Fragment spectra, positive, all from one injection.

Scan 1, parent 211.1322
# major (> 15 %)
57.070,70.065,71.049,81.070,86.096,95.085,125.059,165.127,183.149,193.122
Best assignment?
Losses from the precursor: H2O to 193.122, CH2O2 to 165.127. Fragments with one fitting formula: 165.127 C11H17O+, 125.059 C7H9O2+, 95.085 C7H11+, 86.096 C5H12N+, 81.070 C6H9+, 71.049 C4H7O+, 57.070 C4H9+. RT 1578 s.

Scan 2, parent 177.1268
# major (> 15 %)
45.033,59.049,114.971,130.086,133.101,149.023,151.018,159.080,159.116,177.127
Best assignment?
C12H17O+; most likely C12H16O as [M+H]+. No structure assigned. RT 1578 s.

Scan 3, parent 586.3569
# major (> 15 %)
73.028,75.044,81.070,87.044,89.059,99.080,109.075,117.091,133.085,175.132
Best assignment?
Best ion formula, uncertain: C30H52NO10+. RT 1578 s.
Peak assignments: 73.028 C3H5O2+; 75.044 C3H7O2+; 81.070 C6H9+; 87.044 C4H7O2+; 89.059 C4H9O2+; 99.080 C6H11O+; 117.091 C6H13O2+; 133.085 C6H13O3+; 175.132 C9H19O3+

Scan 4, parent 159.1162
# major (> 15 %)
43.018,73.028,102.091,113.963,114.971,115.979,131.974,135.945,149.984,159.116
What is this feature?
The ion is C12H15+. Another ion of the same compound would help confirm this. Much of the strong signal is not assigned to this ion. RT 1578 s.

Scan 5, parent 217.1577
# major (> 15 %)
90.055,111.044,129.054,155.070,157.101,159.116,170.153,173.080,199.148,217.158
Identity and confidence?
Best ion formula, uncertain: C15H21O+. RT 1578 s.

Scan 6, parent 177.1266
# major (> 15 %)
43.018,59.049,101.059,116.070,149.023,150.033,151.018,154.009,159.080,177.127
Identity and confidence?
C12H17O+; most likely C12H16O as [M+H]+. No structure assigned. RT 1579 s.

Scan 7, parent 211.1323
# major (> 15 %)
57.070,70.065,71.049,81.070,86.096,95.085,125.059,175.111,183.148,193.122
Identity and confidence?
Losses from the precursor: H2O to 193.122, 2 H2O to 175.111. Fragments with one fitting formula: 125.059 C7H9O2+, 95.085 C7H11+, 86.096 C5H12N+, 81.070 C6H9+, 71.049 C4H7O+, 57.070 C4H9+. RT 1579 s.

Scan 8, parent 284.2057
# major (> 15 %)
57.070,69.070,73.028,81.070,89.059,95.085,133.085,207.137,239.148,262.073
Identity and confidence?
Best ion formula, uncertain: C12H30NO6+. This spectrum alone may not be enough to confirm it. RT 1579 s.
Candidates for C12H26O6 [M+NH4]+, with the chance of each: 3,6,9,12,15-Pentaoxaheptadecan-1-ol, CCOCCOCCOCCOCCOCCO 39%; not listed 61%
Peak assignments: 57.070 C4H9+; 69.070 C5H9+; 73.028 C3H5O2+; 81.070 C6H9+; 89.059 C4H9O2+ loss of C8H21NO4; 95.085 C7H11+ loss of C5H19NO6; 133.085 C6H13O3+ loss of C6H17NO3; 239.148 C10H23O6+ loss of C2H7N

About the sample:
Source: Archangium primigenium
Instrument: Orbitrap Fusion
Method: Orbitrap Fusion
Data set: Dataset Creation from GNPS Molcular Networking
